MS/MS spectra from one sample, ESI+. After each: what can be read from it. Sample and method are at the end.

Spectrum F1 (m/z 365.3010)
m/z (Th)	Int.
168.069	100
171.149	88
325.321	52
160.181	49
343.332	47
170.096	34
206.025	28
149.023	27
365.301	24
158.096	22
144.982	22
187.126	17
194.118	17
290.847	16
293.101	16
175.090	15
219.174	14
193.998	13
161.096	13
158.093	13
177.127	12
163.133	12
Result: Ion formula C18H41N2O5+; adduct and structure open. A better scan would help confirm this.

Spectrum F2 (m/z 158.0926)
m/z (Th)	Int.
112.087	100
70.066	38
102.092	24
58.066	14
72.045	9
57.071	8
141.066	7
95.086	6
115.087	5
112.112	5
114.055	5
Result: Candidate ion formulas, none certain: C6H12N3O2+ 0.91. The first would be C6H11N3O2 as [M+H]+. If C6H12N3O2+: main product ions: 141.066 C6H9N2O2+, 115.087 C5H11N2O+, 114.055 C5H8NO2+, 112.087 C5H10N3+, 102.092 C5H12NO+, 72.045 C3H6NO+, 70.066 C4H8N+, 58.066 C3H8N+, 57.071 C4H9+. Mass differences fit CH2O2 to 112.087. Energy setting: 30.

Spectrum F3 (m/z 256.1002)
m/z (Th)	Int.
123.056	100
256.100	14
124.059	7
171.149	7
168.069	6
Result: [M]+ of C11H15N2O5; best candidate, uncertain: Nicotinamide riboside, NC(=O)c1ccc[n+](C2OC(CO)C(O)C2O)c1. The selected precursor is its M+1 isotope peak. (p = 0.54).

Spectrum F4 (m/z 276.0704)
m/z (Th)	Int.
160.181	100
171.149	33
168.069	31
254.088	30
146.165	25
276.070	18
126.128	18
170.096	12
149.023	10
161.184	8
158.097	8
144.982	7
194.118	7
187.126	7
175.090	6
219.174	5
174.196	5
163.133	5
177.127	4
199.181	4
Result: Ion formula C9H11N5NaO4+; adduct and structure open. This ion alone may not settle the call. Some main peaks are unassigned, so the spectrum may be mixed.

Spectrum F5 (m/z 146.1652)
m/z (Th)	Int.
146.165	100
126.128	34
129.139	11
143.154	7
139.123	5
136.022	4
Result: Best ion formula, uncertain: C7H20N3+.

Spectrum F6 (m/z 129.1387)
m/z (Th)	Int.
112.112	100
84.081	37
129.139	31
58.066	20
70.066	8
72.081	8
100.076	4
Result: Likely formula C7H16N2 ([M+H]+, ion C7H17N2+). (p = 0.90). Energy setting: 30.
Assigned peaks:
  129.139 precursor
  112.112 C7H14N+
  84.081 C5H10N+
  72.081 C4H10N+
  70.066 C4H8N+
  58.066 C3H8N+
Structure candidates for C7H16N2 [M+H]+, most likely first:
  11% 3-pyrrolidin-1-ylpropan-1-amine, NCCCN1CCCC1
  89% something else

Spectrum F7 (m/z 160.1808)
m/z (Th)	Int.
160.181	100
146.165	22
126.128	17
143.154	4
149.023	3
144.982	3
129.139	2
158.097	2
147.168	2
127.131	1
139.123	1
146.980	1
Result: Likely formula C8H21N3 ([M+H]+, ion C8H22N3+). Class: Organonitrogen compounds. (p = 0.79).
Assigned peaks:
  160.181 precursor
  146.165 C7H20N3+
  143.154 C8H19N2+
  129.139 C7H17N2+
Structure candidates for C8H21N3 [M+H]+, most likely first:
  25% Aminopropylcadaverine, NCCCCCNCCCN
  11% sym-homospermidine, NCCCCNCCCCN
  64% something else

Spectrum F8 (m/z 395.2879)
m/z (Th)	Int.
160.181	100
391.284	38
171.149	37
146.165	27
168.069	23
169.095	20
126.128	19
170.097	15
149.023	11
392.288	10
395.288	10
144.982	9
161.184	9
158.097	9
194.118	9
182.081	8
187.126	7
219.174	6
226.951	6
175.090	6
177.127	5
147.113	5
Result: Small ions: 170.097 C12H12N+, 160.181 C8H22N3+, 158.097 C11H12N+, 149.023 C8H5O3+, 146.165 C7H20N3+, 126.128 C8H16N+.
